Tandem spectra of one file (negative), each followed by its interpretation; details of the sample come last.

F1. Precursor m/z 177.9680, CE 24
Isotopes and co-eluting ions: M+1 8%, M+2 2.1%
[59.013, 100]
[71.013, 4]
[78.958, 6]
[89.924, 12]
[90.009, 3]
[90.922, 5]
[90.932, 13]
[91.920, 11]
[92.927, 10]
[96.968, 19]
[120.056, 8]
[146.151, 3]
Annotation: Reads as inorganic or metal-containing ion. (p = 0.80). RT 3.5 min.

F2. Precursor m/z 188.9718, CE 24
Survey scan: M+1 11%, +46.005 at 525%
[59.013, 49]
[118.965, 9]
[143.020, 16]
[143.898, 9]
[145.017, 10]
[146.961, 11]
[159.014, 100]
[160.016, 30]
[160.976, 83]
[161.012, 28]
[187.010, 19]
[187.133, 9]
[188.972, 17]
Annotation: Mass differences fit CO to 160.976, C2H2O to 146.961. RT 3.5 min.

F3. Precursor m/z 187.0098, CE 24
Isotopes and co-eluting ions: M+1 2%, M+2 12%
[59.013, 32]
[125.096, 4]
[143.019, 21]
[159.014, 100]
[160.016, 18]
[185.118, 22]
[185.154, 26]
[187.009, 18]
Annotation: Mass differences fit CO to 159.014, CO2 to 143.019. RT 3.5 min.

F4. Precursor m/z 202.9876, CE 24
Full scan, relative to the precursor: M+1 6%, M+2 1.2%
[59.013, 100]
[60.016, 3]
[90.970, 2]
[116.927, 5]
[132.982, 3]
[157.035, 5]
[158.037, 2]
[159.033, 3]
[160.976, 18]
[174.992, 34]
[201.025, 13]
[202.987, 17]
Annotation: Mass differences fit CO to 174.992, C2H2O to 160.976. RT 3.5 min.

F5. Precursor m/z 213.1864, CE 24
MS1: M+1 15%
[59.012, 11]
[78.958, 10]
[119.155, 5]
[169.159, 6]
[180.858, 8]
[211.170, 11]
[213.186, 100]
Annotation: The ion is C13H25O2-. This scan alone may not settle the call. RT 3.5 min.

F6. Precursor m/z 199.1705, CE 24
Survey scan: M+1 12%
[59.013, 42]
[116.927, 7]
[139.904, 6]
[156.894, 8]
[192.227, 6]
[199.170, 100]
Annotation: Tentative composition C12H23O2-. This scan alone may not settle the call. RT 3.5 min.

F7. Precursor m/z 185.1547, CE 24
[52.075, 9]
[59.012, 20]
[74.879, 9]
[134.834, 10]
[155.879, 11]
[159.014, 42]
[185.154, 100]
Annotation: The ion is C11H21O2-. This scan alone may not settle the call. The spectrum may be mixed. RT 3.5 min.

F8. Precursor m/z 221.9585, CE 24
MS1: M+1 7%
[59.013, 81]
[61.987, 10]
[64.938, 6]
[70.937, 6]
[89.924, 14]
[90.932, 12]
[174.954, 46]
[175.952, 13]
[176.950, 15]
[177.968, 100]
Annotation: Reads as inorganic or metal-containing ion. (p = 0.80). RT 3.6 min.

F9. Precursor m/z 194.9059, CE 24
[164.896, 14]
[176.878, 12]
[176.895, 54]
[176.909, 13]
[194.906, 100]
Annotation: Reads as inorganic or metal-containing ion. (p = 0.65). RT 3.6 min.

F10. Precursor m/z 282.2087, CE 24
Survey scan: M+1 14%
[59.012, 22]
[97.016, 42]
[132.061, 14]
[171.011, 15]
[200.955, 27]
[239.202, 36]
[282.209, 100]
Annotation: The ion is C16H28NO3-. This scan alone may not settle the call. RT 3.6 min.

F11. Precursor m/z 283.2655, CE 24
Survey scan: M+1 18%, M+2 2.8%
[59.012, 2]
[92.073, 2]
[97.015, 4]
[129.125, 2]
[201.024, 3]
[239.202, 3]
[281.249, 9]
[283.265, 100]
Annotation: Likely formula C18H36O2 ([M-H]-, ion C18H35O2-). RT 3.6 min.

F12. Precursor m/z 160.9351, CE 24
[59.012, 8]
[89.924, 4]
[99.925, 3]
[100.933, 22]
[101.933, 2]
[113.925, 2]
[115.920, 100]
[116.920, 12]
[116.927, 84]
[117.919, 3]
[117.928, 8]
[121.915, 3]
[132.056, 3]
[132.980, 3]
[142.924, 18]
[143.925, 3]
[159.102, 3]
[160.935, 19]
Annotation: Reads as inorganic or metal-containing ion. (p = 0.80). RT 3.6 min.

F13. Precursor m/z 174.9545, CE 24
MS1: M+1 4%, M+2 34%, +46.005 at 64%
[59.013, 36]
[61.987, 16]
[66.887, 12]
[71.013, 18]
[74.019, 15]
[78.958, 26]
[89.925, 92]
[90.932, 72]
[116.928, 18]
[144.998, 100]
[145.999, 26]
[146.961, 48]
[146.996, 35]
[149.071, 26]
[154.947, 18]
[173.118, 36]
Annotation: Reads as inorganic or metal-containing ion. (p = 0.80). RT 3.6 min.

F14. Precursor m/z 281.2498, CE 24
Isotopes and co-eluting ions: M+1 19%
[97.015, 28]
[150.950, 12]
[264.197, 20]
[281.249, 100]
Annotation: Tentative composition C18H33O2-. RT 3.6 min.

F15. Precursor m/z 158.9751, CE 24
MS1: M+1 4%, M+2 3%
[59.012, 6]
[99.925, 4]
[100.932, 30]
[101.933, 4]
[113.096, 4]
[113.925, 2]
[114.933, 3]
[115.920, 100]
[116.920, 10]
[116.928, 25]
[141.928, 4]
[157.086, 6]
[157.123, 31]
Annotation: Reads as inorganic or metal-containing ion. (p = 0.80). RT 3.6 min.

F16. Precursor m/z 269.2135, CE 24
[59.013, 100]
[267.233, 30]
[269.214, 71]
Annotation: Tentative composition C16H29O3-. This scan alone may not settle the call. The spectrum may be mixed. RT 3.6 min.

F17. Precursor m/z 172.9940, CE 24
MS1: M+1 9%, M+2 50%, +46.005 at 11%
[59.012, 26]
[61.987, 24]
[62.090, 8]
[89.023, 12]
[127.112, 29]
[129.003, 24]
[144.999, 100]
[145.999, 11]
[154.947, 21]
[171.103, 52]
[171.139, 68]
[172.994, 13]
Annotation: Mass differences fit CO to 144.999, CO2 to 129.003. RT 3.6 min.

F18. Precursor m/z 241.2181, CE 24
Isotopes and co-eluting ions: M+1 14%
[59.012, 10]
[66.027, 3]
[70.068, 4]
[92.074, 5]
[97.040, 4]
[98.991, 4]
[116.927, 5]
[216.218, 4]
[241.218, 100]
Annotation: Tentative composition C15H29O2-. This scan alone may not settle the call. RT 3.6 min.

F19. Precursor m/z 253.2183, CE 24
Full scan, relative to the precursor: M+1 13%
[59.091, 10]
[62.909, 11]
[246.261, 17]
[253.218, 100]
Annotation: Tentative composition C16H29O2-. RT 3.6 min.

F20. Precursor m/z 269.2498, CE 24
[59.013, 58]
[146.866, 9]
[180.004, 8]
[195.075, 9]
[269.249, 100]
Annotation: Tentative composition C17H33O2-. The spectrum may be mixed. RT 3.7 min.

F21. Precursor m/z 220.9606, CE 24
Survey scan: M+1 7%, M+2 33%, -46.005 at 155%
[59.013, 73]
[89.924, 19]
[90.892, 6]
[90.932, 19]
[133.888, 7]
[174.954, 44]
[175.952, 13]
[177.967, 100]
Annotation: Reads as inorganic or metal-containing ion. (p = 0.80). RT 3.7 min.

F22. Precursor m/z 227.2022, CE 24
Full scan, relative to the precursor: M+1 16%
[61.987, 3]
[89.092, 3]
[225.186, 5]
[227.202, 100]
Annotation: Tentative composition C14H27O2-. RT 3.7 min.

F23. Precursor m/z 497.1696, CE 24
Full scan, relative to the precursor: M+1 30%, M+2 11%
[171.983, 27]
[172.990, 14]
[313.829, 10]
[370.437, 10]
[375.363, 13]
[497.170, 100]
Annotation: Tentative composition C24H33O7S2-. RT 3.7 min.

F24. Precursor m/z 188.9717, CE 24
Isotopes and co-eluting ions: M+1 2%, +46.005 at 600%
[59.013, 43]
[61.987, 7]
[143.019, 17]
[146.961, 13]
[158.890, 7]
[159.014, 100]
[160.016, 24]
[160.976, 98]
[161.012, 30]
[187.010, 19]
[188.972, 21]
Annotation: Mass differences fit CO to 160.976, C2H2O to 146.961. RT 3.7 min.

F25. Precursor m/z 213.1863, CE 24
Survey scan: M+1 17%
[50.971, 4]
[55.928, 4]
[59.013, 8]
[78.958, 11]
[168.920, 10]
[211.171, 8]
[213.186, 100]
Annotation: The ion is C13H25O2-. This scan alone may not settle the call. RT 3.7 min.

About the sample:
Source: Homo sapiens
Mass spectrometer: Thermo Q Exactive Orbitrap
Study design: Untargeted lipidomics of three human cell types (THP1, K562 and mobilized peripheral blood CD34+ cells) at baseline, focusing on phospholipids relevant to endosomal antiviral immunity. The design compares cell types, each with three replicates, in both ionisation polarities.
This injection: genotype: IFITM3 overexpression; strain: THP1; material: cultured cells; group: THP1 Oe-IFITM3; chromatography: Reversed phase; ACQUITY UPLC HSS T3 (150 x 2.1mm,1.8um)
Dataset: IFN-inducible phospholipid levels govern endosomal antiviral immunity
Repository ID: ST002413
